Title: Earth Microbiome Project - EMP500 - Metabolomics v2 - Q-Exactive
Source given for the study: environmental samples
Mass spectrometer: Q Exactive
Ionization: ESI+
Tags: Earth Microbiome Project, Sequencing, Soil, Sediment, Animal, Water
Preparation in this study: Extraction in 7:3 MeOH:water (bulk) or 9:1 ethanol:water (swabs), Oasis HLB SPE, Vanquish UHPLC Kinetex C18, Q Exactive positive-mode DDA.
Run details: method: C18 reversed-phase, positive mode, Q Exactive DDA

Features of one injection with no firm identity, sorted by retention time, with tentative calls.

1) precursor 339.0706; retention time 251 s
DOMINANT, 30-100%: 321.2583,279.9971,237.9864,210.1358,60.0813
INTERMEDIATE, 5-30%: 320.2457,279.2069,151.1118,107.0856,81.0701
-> Losses from the precursor: C3H9N to 279.9971. Fragments with one fitting formula: 107.0856 C8H11+, 81.0701 C6H9+, 60.0813 C3H10N+. Tentative formulas, best first: C15H20BrN2O2+ (69% of fragment height). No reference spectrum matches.

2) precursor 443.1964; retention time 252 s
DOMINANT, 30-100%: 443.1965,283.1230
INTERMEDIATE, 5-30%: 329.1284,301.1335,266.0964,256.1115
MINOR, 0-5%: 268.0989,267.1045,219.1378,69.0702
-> Tentative formulas, best first: C27H27N2O4+ (94% of fragment height). Top candidate: [M+H]+ of C27H26N2O4. If C27H27N2O4+: fragments: 329.1284 C21H17N2O2+, 283.1230 C20H15N2+. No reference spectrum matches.

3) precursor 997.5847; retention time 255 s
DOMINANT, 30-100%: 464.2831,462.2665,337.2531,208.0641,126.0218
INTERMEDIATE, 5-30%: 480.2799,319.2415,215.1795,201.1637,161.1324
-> Fragments with one fitting formula: 161.1324 C12H17+. No formula scored well. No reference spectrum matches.
